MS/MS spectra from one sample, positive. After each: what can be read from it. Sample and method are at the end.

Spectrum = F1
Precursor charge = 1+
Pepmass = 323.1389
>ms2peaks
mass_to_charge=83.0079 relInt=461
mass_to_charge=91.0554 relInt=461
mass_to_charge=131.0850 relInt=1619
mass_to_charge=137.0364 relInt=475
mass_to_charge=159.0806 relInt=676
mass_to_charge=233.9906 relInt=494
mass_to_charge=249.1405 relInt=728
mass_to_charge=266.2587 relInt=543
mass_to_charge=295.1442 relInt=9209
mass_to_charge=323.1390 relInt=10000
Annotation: Precursor loses CO to 295.1442. Best ion formula, uncertain: C19H19N2O3+. Retention time: 823 s.

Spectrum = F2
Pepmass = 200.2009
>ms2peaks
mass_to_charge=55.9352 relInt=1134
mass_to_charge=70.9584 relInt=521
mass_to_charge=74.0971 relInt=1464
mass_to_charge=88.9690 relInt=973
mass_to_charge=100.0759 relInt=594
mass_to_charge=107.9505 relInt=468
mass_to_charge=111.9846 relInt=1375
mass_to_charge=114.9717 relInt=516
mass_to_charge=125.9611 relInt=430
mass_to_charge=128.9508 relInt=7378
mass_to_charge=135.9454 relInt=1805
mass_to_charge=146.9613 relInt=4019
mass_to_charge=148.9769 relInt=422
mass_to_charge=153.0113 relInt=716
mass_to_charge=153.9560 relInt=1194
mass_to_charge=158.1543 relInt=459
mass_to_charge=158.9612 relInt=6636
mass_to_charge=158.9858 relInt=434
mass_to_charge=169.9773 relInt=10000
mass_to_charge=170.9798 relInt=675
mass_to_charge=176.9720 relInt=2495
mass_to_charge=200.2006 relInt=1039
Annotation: Likely formula C12H25NO ([M+H]+, ion C12H26NO+). Much of the strong signal is not assigned to this ion. Retention time: 823 s.

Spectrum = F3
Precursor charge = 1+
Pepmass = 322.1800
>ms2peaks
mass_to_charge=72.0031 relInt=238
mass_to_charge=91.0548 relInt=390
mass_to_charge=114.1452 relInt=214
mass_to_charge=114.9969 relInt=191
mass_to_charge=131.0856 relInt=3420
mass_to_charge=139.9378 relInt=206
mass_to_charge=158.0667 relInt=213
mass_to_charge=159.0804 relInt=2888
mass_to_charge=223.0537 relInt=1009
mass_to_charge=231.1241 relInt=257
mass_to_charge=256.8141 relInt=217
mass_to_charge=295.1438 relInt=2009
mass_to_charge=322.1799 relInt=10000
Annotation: Best ion formula, uncertain: C21H24NO2+. Retention time: 824 s.

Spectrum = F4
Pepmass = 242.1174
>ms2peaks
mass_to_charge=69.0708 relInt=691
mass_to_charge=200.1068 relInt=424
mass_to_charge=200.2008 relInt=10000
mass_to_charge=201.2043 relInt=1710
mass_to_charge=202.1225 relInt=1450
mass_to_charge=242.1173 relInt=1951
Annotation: Best ion formula, uncertain: C15H16NO2+. A better scan would help confirm this. Much of the strong signal is not assigned to this ion. Retention time: 824 s.

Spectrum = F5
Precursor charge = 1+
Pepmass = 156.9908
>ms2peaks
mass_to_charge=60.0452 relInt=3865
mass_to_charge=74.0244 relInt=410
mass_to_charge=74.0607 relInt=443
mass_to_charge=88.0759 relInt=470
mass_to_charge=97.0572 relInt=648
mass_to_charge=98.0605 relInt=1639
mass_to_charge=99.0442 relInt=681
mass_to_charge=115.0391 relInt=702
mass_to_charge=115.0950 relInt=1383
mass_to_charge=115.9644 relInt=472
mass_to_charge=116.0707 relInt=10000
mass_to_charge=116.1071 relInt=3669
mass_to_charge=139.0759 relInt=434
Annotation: Formula: undetermined. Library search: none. Retention time: 825 s.

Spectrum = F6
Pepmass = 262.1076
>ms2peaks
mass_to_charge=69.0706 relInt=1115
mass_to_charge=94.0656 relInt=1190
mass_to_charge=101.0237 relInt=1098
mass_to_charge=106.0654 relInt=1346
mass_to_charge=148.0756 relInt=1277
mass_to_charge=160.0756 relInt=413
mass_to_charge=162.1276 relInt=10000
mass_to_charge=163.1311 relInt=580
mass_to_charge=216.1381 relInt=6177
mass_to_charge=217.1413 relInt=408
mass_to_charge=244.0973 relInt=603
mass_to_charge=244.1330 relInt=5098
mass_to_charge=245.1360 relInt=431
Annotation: Best ion formula, uncertain: C14H16NO4+. Retention time: 825 s.

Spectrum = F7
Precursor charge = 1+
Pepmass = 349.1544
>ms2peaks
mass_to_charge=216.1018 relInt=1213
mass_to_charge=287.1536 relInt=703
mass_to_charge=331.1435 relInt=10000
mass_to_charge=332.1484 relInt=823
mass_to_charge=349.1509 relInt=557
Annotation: Precursor loses H2O to 331.1435. Likely formula C21H20N2O3 ([M+H]+, ion C21H21N2O3+). Retention time: 826 s.

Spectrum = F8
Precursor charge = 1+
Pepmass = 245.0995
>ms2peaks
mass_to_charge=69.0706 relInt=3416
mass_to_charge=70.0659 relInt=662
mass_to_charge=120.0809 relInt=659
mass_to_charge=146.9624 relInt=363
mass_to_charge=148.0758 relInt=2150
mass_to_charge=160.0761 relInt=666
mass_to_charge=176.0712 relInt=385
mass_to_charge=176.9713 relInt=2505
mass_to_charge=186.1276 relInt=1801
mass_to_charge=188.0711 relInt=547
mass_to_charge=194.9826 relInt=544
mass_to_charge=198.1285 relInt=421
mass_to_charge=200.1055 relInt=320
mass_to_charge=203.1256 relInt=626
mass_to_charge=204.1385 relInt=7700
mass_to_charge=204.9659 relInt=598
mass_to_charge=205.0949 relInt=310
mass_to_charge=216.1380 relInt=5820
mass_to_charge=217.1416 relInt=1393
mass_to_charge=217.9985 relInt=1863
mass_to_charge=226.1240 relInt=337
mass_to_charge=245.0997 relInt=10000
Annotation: By mass alone: 120.0809 C8H10N+, 69.0706 C5H9+. Formula: undetermined. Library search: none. Retention time: 826 s.

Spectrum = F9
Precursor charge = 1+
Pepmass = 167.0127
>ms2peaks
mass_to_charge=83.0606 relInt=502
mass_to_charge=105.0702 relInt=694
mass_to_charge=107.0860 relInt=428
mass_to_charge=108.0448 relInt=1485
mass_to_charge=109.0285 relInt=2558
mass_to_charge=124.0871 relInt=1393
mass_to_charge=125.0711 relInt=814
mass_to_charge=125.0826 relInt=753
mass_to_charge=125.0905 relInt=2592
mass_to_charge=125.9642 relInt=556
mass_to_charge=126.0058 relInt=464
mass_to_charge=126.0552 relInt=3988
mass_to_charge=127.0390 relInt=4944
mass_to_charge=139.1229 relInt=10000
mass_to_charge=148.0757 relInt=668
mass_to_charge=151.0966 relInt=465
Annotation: Formula: undetermined. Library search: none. Retention time: 828 s.

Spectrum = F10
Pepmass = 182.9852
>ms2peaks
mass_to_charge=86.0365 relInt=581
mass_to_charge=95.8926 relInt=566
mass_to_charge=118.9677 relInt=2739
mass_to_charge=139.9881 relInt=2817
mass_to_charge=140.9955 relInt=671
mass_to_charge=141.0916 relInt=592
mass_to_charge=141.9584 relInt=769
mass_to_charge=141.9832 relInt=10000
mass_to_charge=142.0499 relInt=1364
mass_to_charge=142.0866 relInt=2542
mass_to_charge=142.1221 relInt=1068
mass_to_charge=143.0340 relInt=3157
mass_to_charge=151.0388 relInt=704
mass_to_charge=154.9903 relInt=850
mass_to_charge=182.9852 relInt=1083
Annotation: Formula: undetermined. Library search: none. Retention time: 828 s.

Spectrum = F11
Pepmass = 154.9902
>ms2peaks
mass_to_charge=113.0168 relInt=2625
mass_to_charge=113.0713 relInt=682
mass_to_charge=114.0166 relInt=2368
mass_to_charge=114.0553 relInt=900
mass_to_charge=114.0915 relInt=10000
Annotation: Formula: undetermined. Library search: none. Retention time: 829 s.

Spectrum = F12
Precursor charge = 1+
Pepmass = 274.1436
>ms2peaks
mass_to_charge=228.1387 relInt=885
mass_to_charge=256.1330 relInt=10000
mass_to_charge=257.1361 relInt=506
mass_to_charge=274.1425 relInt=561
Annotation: Precursor loses H2O to 256.1330. Likely formula C16H19NO3 ([M+H]+, ion C16H20NO3+). Retention time: 829 s.

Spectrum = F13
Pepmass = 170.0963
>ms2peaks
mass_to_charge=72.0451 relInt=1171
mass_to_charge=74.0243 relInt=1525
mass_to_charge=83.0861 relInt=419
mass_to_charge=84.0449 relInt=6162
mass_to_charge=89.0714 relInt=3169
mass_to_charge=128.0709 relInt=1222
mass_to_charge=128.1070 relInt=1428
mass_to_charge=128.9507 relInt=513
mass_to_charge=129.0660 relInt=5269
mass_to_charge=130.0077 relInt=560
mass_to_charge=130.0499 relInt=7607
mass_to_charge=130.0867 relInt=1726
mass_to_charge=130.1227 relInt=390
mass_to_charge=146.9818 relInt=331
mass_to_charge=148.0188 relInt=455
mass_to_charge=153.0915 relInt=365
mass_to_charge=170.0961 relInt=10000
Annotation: Best ion formula, uncertain: C12H12N+. Much of the strong signal is not assigned to this ion. Retention time: 829 s.

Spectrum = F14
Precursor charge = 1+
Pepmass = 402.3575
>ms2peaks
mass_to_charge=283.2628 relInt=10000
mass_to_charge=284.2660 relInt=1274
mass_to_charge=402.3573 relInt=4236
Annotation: Best ion formula, uncertain: C23H48NO4+. Retention time: 830 s.

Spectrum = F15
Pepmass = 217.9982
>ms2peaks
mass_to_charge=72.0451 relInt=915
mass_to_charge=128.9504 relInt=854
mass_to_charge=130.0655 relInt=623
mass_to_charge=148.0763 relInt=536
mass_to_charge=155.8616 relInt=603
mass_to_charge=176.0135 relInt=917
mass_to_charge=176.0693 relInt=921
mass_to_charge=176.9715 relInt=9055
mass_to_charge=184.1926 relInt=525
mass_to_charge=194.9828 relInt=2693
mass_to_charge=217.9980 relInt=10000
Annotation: Likely inorganic or metal-containing ion. Retention time: 830 s.

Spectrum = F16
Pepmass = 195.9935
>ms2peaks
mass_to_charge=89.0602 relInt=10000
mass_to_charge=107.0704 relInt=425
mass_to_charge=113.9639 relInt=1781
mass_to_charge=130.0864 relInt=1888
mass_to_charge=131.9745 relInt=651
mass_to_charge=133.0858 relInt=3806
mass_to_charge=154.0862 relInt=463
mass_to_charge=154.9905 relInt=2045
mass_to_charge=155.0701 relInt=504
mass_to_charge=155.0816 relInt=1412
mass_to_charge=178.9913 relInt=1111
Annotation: Formula: undetermined. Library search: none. Retention time: 833 s.

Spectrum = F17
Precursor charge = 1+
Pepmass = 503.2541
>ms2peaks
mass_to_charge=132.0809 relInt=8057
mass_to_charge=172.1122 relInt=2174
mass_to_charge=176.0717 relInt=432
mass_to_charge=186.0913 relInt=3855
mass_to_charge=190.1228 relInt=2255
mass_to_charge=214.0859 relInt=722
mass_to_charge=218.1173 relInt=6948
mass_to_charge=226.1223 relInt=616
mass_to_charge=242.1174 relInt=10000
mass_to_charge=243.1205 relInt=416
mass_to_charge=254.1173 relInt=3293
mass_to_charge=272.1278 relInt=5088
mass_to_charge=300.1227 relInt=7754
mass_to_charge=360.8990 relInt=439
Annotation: By mass alone: 172.1122 C12H14N+, 132.0809 C9H10N+. Tentative formulas, best first: C30H35N2O5+, score 0.36. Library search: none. Retention time: 834 s.

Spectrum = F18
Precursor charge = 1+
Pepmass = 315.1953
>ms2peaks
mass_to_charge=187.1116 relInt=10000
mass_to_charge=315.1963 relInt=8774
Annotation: Tentative formulas, best first: C20H27O3+, score 0.85. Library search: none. Retention time: 835 s.

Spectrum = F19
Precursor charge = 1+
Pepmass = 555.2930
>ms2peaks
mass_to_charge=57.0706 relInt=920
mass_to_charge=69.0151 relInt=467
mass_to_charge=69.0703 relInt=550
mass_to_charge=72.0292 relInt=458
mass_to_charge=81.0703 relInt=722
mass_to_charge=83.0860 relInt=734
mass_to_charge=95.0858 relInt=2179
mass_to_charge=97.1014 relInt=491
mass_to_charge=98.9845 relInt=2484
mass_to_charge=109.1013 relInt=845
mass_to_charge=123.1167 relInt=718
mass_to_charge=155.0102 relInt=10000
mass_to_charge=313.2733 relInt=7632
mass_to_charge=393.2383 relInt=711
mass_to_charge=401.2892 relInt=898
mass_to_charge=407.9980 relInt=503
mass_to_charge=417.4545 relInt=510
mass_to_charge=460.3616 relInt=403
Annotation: Peaks explained: 313.2733 C19H37O3+, 155.0102 C3H8O5P+, 98.9845 H4O4P+. Likely the lipid LPI 16:0 (C25H49O12P, [M+H-H2O]+). Retention time: 835 s.

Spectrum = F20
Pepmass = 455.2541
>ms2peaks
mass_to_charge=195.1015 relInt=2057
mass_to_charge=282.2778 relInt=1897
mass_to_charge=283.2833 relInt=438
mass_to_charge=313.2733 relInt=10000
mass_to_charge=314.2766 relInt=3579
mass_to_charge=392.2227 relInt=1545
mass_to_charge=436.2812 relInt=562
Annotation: Best ion formula, uncertain: C26H35N2O5+. This ion alone may not settle the call. Much of the strong signal is not assigned to this ion. Retention time: 835 s.

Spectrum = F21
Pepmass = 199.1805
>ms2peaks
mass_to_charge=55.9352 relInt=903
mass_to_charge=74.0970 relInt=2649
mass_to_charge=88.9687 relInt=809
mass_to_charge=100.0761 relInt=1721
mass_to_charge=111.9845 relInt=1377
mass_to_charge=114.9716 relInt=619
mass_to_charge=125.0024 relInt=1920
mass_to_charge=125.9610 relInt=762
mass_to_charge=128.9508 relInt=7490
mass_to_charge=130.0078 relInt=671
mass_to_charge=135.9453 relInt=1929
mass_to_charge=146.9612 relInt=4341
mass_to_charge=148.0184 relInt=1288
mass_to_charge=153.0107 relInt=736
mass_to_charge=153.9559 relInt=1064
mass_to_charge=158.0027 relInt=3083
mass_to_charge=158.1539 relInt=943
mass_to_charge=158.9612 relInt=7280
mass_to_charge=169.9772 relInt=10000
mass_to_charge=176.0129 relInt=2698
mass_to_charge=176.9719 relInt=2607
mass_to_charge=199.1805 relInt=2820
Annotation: Best ion formula, uncertain: C11H23N2O+. The call may need more than this one scan. Much of the strong signal is not assigned to this ion. Retention time: 835 s.

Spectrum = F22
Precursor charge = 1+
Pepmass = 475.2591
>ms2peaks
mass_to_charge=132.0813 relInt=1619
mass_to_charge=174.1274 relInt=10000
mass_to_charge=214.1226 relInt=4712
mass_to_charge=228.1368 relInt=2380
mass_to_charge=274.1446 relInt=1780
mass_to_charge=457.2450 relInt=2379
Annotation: By mass alone: 174.1274 C12H16N+, 132.0813 C9H10N+. Formula: undetermined. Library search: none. Retention time: 836 s.

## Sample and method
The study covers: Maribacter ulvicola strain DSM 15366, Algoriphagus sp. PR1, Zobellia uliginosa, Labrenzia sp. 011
Medium: marine broth
Extract: SPE with methanol steps (20, 50, 100%)
Title: SPE extracts of four marine bacteria cultured in marine broth
Keywords: Marine bacteria
